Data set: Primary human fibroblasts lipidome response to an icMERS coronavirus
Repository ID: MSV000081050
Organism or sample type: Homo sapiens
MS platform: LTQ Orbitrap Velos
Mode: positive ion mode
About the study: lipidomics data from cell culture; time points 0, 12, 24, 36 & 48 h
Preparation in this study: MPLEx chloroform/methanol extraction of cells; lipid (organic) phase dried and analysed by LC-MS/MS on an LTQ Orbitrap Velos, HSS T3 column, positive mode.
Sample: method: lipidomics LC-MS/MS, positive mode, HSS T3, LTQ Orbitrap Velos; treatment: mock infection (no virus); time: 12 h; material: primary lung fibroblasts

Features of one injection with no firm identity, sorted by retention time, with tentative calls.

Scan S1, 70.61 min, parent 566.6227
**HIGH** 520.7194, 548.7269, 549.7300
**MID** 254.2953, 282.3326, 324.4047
Reads as inorganic or metal-containing ion. Estimated probability 0.80.

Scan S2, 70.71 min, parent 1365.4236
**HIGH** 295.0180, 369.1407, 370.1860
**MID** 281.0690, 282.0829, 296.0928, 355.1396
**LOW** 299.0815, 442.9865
Reads as siloxane background ion. A better scan would help confirm this. Estimated probability 0.93.

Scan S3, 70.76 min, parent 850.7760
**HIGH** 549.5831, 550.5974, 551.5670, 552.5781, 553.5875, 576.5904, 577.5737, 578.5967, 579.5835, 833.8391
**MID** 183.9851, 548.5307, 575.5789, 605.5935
Ion formula probably C53H102NO6+. What was isolated is the M+2 isotope of that ion.

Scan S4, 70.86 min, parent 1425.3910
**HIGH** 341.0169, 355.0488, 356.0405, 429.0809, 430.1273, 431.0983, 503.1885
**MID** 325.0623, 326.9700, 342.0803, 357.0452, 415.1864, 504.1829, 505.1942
Reads as siloxane background ion. A better scan would help confirm this. Estimated probability 0.93.

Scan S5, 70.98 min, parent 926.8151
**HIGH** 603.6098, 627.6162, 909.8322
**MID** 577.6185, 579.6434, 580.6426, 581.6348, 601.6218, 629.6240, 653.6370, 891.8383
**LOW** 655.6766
Ion formula probably C59H108NO6+. A better scan would help confirm this.

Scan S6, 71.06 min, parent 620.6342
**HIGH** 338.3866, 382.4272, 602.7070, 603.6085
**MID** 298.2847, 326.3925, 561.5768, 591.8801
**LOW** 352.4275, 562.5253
The ion is C41H82NO2+. A better scan would help confirm this.

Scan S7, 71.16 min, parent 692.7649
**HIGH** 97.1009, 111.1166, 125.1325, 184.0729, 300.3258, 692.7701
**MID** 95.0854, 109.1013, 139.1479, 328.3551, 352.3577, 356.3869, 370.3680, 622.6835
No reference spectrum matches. No confident formula. Low-mass fragments fit 139.1479 C10H19+, 125.1325 C9H17+, 111.1166 C8H15+, 109.1013 C8H13+, 97.1009 C7H13+, 95.0854 C7H11+.

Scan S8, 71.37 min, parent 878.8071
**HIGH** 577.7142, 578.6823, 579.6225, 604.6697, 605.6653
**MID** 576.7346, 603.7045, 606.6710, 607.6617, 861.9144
The ion is C55H106NO6+. What was isolated is the M+2 isotope of that ion.

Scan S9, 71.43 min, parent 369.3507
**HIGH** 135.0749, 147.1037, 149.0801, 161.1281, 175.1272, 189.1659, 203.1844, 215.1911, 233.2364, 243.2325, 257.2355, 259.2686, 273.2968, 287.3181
The ion is C27H45+. A better scan would help confirm this. Much of the strong signal is not assigned to this ion.

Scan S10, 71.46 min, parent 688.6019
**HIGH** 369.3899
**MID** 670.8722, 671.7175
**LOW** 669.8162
Ion formula probably C47H78NO2+. A better scan would help confirm this. Much of the strong signal is not assigned to this ion.

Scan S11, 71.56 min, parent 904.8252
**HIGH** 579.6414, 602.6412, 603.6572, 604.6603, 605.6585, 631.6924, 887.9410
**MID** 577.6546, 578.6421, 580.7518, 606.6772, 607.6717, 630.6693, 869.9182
Ion formula probably C57H108NO6+. What was isolated is the M+2 isotope of that ion.

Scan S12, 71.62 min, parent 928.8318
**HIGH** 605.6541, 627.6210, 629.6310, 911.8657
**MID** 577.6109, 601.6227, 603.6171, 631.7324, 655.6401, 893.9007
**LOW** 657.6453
The ion is C59H110NO6+. A better scan would help confirm this.

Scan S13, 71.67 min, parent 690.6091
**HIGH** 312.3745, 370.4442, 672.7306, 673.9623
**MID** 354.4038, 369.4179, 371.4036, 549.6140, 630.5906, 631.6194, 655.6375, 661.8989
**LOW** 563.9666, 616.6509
Reads as inorganic or metal-containing ion. Estimated probability 0.65.

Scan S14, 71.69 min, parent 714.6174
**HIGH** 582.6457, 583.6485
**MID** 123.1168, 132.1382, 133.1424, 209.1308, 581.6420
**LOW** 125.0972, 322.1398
Ion formula probably C49H80NO2+. Much of the strong signal is not assigned to this ion.

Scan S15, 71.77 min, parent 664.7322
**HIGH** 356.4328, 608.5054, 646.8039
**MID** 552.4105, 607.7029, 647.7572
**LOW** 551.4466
Reads as inorganic or metal-containing ion. Estimated probability 0.65.

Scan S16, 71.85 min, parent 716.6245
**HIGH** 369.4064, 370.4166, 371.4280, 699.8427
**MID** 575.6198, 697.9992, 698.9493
Ion formula probably C49H80NO2+. What was isolated is the M+2 isotope of that ion.

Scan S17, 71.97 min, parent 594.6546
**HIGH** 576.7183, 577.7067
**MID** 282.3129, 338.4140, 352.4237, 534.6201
Reads as inorganic or metal-containing ion. Estimated probability 0.80.

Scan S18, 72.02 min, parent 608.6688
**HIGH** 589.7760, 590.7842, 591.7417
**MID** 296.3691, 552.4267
Ion formula probably C41H86NO+. A better scan would help confirm this.

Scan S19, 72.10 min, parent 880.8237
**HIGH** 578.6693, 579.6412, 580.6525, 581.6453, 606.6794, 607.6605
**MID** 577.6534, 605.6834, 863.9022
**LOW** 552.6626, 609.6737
Ion formula probably C55H108NO6+. What was isolated is the M+2 isotope of that ion.

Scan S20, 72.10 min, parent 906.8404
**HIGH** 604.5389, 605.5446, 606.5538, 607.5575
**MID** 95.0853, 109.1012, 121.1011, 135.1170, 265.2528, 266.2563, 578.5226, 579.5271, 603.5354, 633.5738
The ion is C57H110NO6+. What was isolated is the M+2 isotope of that ion.

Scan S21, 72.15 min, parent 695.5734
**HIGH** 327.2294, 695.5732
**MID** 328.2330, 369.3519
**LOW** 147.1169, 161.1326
Probably CE 20:4, C47H76O2, as [M+Na]+. Estimated probability 0.80.
Assigned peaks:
m/z 695.5732 C47H76NaO2+ (precursor)
m/z 369.3519 C27H45+
m/z 327.2294 C20H32NaO2+
m/z 161.1326 C12H17+
m/z 147.1169 C11H15+

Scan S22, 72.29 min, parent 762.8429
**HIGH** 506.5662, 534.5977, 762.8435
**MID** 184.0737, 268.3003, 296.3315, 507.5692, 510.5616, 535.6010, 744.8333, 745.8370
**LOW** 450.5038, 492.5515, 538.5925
[M]+ of C52H108NO; a weak lead is hexadecyl-hydroxy-dioctadecylazanium, CCCCCCCCCCCCCCCCCC[N+](O)(CCCCCCCCCCCCCCCC)CCCCCCCCCCCCCCCCCC or something close to it. Estimated probability 0.68.
Assigned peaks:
m/z 762.8435 C52H108NO+ (precursor)
m/z 744.8333 C52H106N+
m/z 538.5925 C36H76NO+
m/z 534.5977 C37H76N+
m/z 510.5616 C34H72NO+
m/z 506.5662 C35H72N+
m/z 492.5515 C34H70N+
m/z 450.5038 C31H64N+
m/z 296.3315 C20H42N+
m/z 268.3003 C18H38N+
Ranked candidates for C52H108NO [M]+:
hexadecyl-hydroxy-dioctadecylazanium, CCCCCCCCCCCCCCCCCC[N+](O)(CCCCCCCCCCCCCCCC)CCCCCCCCCCCCCCCCCC (0.68)
not listed (0.32)

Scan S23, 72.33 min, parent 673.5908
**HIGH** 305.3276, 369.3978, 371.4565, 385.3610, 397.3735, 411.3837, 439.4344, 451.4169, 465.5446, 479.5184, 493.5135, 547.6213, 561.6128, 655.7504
The ion is C47H77O2+. This ion alone may not settle the call. Much of the strong signal is not assigned to this ion.

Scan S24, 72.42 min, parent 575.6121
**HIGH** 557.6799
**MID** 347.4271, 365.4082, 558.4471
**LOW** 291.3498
The ion is C40H79O+. A better scan would help confirm this. Much of the strong signal is not assigned to this ion.

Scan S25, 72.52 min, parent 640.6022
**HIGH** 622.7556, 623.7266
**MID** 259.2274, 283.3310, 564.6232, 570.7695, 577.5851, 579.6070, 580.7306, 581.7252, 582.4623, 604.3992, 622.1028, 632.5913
Ion formula probably C43H78NO2+. A better scan would help confirm this.

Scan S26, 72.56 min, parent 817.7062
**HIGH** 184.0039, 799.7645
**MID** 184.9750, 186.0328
Ion formula probably C47H96N2O6P+. What was isolated is the M+2 isotope of that ion.

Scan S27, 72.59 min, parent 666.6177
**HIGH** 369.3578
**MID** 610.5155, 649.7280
Ion formula probably C45H80NO2+. A better scan would help confirm this.

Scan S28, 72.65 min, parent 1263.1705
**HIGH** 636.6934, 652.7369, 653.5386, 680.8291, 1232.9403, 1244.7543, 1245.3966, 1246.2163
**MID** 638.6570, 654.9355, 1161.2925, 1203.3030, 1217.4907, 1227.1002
Ion formula probably C86H152NO4+. This ion alone may not settle the call.

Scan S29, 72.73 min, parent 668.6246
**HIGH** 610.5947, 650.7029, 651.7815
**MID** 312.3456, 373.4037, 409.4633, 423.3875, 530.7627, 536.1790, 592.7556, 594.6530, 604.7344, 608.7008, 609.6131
Reads as inorganic or metal-containing ion. Estimated probability 0.65.
